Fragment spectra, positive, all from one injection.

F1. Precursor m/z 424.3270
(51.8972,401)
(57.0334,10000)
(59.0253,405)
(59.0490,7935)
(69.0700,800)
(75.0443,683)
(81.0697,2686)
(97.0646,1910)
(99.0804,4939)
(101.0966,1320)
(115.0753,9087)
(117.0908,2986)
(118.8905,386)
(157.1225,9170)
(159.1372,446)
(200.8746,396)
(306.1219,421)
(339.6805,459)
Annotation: Tentatively C=CCOCC(C)OCC(C)OCC(C)OCC(C)OCC(C)OCC(C)O (C21H42O7, [M+NH4]+). Class: Organooxygen compounds. Eluted at 903 s.
Annotated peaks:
- 159.1372: C9H19O2+
- 157.1225: C9H17O2+
- 117.0908: C6H13O2+
- 115.0753: C6H11O2+
- 101.0966: C6H13O+
- 99.0804: C6H11O+
- 97.0646: C6H9O+
- 81.0697: C6H9+
- 75.0443: C3H7O2+
- 69.0700: C5H9+
- 59.0490: C3H7O+
- 57.0334: C3H5O+
Candidates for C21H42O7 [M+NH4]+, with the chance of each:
- C=CCOCC(C)OCC(C)OCC(C)OCC(C)OCC(C)OCC(C)O, p=62%
- C=CCOC(C)COC(C)COC(C)COC(C)COC(C)COC(C)CO (in silico), p=3%
- not listed, p=35%

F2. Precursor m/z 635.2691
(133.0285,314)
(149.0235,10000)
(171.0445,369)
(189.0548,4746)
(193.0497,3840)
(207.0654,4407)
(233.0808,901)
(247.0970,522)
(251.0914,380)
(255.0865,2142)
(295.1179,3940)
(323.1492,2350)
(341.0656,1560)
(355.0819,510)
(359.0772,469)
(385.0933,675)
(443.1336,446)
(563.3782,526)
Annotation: Ion C32H43O13+, likely [M+H]+ of C32H42O13; structure open. This ion alone may not settle the call. Eluted at 921 s.
Annotated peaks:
- 443.1336: C23H23O9+
- 359.0772: C18H15O8+
- 355.0819: C19H15O7+
- 341.0656: C18H13O7+
- 323.1492: C17H23O6+
- 295.1179: C15H19O6+
- 255.0865: C12H15O6+
- 247.0970: C14H15O4+
- 233.0808: C13H13O4+
- 207.0654: C11H11O4+
- 193.0497: C10H9O4+
- 189.0548: C11H9O3+
- 149.0235: C8H5O3+

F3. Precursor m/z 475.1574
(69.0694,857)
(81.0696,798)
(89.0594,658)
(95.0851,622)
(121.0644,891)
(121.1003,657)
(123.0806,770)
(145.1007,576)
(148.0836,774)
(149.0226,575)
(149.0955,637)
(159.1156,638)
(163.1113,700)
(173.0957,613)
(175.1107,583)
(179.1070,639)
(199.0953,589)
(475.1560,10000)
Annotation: Tentative composition C22H28NaO10+. This scan alone may not settle the call. Eluted at 928 s.
Annotated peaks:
- 475.1560: precursor
- 179.1070: C11H15O2+
- 175.1107: C12H15O+
- 173.0957: C12H13O+
- 163.1113: C11H15O+
- 149.0955: C10H13O+
- 149.0226: C8H5O3+
- 145.1007: C11H13+
- 123.0806: C8H11O+
- 121.1003: C9H13+
- 121.0644: C8H9O+
- 95.0851: C7H11+
- 89.0594: C4H9O2+
- 81.0696: C6H9+
- 69.0694: C5H9+

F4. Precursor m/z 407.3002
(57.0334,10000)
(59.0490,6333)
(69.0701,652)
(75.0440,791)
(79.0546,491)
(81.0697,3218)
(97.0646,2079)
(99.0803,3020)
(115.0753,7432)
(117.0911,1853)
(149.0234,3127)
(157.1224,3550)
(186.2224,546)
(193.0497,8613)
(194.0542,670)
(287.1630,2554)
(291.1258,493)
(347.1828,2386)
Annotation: [M+H]+ of C21H42O7; a weak lead is C=CCOCC(C)OCC(C)OCC(C)OCC(C)OCC(C)OCC(C)O or something close to it. Class: Organooxygen compounds. Eluted at 905 s.
Annotated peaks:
- 157.1224: C9H17O2+
- 117.0911: C6H13O2+
- 115.0753: C6H11O2+
- 99.0803: C6H11O+
- 97.0646: C6H9O+
- 81.0697: C6H9+
- 79.0546: C6H7+
- 75.0440: C3H7O2+
- 69.0701: C5H9+
- 59.0490: C3H7O+
- 57.0334: C3H5O+
Candidates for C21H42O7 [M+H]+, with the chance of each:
- C=CCOCC(C)OCC(C)OCC(C)OCC(C)OCC(C)OCC(C)O, p=29%
- not listed, p=71%

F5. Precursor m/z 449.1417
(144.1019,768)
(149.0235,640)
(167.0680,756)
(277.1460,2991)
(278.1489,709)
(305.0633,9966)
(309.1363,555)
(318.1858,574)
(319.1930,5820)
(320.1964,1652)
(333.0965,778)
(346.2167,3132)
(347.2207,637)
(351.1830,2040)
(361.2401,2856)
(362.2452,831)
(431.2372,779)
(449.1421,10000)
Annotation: Tentative composition C20H26NaO10+. Eluted at 918 s.

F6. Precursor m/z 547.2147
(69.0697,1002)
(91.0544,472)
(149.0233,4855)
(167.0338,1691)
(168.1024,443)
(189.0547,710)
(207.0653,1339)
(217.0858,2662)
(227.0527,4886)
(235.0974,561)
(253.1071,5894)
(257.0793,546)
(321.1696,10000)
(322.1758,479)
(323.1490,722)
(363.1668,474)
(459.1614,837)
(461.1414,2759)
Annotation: Ion C26H36NaO11+, likely [M+Na]+ of C26H36O11; structure open. Eluted at 913 s.
Annotated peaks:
- 461.1414: C21H26NaO10+ (C5H10O lost)
- 459.1614: C22H28NaO9+ (C4H8O2 lost)
- 323.1490: C17H23O6+
- 321.1696: C18H25O5+
- 257.0793: C13H14NaO4+
- 253.1071: C13H17O5+
- 235.0974: C13H15O4+
- 227.0527: C8H12NaO6+
- 217.0858: C13H13O3+
- 207.0653: C11H11O4+
- 189.0547: C11H9O3+
- 167.0338: C8H7O4+
- 149.0233: C8H5O3+
- 91.0544: C7H7+
- 69.0697: C5H9+

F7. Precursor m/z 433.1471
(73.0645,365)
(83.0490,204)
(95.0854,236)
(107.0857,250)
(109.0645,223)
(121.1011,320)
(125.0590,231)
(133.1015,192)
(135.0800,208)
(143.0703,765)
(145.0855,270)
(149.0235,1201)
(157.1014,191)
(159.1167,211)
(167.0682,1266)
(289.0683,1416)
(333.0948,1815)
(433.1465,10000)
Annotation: Ion C20H26NaO9+, likely [M+Na]+ of C20H26O9; structure open. Eluted at 931 s.
Annotated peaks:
- 433.1465: precursor
- 333.0948: C15H18NaO7+
- 289.0683: C13H14NaO6+
- 167.0682: C7H12NaO3+
- 159.1167: C12H15+
- 157.1014: C12H13+
- 149.0235: C8H5O3+
- 145.0855: C7H13O3+
- 143.0703: C7H11O3+
- 135.0800: C9H11O+
- 133.1015: C10H13+
- 125.0590: C7H9O2+
- 121.1011: C9H13+
- 109.0645: C7H9O+
- 107.0857: C8H11+
- 95.0854: C7H11+
- 83.0490: C5H7O+
- 73.0645: C4H9O+

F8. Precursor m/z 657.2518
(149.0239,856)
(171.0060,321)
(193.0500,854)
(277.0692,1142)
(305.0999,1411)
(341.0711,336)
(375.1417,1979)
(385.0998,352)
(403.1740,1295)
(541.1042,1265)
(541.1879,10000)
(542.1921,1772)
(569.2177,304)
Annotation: Ion C32H42NaO13+, likely [M+Na]+ of C32H42O13; structure open. Eluted at 922 s.
Annotated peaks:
- 541.1879: C23H34NaO13+
- 403.1740: C22H27O7+
- 375.1417: C18H24NaO7+
- 305.0999: C14H18NaO6+
- 277.0692: C12H14NaO6+
- 193.0500: C10H9O4+
- 149.0239: C8H5O3+

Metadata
Source given for the study: environmental samples
Instrument: Q Exactive
Preparation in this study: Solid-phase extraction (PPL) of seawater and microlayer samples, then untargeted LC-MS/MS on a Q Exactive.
This injection: setting: seaspray mesocosm; material: total organic matter; extract: solid-phase extraction (PPL)
Data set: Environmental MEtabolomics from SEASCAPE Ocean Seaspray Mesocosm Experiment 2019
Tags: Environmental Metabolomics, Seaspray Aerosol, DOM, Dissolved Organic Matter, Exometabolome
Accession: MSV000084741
